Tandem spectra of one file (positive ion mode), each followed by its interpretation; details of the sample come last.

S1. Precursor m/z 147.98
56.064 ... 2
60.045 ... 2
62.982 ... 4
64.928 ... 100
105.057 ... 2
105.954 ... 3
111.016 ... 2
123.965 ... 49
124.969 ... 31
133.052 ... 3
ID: Likely inorganic or metal-containing ion. RT = 407 s

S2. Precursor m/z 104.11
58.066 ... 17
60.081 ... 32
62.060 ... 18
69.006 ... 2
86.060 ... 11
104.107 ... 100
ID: Not annotated. RT = 405 s

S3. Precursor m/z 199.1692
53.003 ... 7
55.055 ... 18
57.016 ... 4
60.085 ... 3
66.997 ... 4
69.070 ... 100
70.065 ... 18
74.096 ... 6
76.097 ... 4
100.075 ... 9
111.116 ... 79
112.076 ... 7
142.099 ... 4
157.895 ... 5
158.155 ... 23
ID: By mass alone: 69.070 C5H9+, 55.055 C4H7+. RT = 408 s

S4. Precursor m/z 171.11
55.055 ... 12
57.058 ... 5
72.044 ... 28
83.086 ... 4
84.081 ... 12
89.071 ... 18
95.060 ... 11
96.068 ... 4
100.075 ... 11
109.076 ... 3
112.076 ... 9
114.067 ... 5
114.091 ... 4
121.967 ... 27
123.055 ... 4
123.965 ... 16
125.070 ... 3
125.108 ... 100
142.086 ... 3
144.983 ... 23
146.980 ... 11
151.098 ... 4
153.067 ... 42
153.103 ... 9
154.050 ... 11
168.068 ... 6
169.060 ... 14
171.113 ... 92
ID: By mass alone: 95.060 C5H7N2+, 89.071 C3H9N2O+. RT = 407 s

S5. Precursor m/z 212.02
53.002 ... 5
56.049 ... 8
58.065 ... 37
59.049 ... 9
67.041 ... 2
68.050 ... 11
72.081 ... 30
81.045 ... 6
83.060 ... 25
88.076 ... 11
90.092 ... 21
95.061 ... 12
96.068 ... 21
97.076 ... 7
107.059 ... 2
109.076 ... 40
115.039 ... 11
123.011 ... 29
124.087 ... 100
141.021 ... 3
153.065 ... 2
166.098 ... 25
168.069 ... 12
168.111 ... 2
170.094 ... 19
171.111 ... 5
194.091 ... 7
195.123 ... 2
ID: By mass alone: 81.045 C4H5N2+, 56.049 C3H6N+. RT = 406 s

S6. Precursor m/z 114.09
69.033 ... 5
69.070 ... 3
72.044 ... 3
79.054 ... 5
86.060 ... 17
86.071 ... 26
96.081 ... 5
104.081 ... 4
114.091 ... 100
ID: By mass alone: 96.081 C6H10N+, 86.071 C3H8N3+, 86.060 C4H8NO+, 72.044 C3H6NO+, 69.070 C5H9+, 69.033 C4H5O+. RT = 408 s

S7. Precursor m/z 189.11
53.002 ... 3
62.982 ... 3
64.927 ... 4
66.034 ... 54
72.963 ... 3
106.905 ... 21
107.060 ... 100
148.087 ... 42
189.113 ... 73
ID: By mass alone: 107.060 C6H7N2+, 66.034 C4H4N+. RT = 405 s

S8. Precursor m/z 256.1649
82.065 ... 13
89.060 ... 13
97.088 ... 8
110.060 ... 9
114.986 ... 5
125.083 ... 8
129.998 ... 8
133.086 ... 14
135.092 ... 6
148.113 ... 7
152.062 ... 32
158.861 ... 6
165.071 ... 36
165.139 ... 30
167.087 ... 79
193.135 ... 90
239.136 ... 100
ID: By mass alone: 165.139 C10H17N2+, 148.113 C10H14N+, 135.092 C8H11N2+, 133.086 C6H13O3+, 110.060 C6H8NO+, 89.060 C4H9O2+, 82.065 C5H8N+. RT = 404 s

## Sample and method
Species: Homo sapiens
Mass spectrometer: Q Exactive
Extract: chloroform/methanol/water (1:3:1)
Material: urine
Smoking: NonSmoker
Method: pHILIC, Q Exactive, positive mode MS/MS
Clinical group: resistant hypertension patients
Study: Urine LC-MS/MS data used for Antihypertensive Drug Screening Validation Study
